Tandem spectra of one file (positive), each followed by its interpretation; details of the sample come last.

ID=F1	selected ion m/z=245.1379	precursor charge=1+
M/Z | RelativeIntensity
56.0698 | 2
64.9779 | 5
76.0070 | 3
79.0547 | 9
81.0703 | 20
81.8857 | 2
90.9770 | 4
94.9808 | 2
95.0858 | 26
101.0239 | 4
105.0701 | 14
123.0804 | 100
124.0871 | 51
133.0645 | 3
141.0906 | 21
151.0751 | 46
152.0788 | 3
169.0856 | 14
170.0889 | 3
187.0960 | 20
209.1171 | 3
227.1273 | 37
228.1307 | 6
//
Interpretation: Likely formula C12H20O5 ([M+H]+, ion C12H21O5+). Retention 149 s.
Fragment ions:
  227.1273 = C12H19O4+ (loss of H2O)
  187.0960 = C9H15O4+ (loss of C3H6O)
  169.0856 = C9H13O3+ (loss of C3H8O2)
  151.0751 = C9H11O2+ (loss of C3H10O3)
  141.0906 = C8H13O2+ (loss of C4H8O3)
  123.0804 = C8H11O+ (loss of C4H10O4)
  105.0701 = C8H9+ (loss of C4H12O5)
  95.0858 = C7H11+ (loss of C5H10O5)
  81.0703 = C6H9+ (loss of C6H12O5)
  79.0547 = C6H7+ (loss of C6H14O5)

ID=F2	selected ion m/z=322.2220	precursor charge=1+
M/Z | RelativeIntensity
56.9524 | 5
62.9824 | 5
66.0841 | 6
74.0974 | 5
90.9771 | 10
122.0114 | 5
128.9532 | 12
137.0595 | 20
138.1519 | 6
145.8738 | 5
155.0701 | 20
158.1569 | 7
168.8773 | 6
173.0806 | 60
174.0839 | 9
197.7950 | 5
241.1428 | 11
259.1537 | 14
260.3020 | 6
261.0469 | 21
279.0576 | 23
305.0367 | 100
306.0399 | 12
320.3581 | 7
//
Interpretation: Ion formula probably C15H32NO6+. Another ion of the same compound would help confirm this. Some main peaks are unassigned, so the spectrum may be mixed. Retention 170 s.

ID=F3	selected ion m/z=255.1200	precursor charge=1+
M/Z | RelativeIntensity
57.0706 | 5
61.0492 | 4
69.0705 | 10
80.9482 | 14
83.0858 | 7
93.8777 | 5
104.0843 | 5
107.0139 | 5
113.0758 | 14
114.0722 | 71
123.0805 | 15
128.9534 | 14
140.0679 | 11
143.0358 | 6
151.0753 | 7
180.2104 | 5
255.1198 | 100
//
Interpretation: Composition C11H20NaO5+; not identified further. Another ion of the same compound would help confirm this. Retention 180 s.

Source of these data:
Species: Homo sapiens
Instrument: Q Exactive
Sample: material: blood plasma
Data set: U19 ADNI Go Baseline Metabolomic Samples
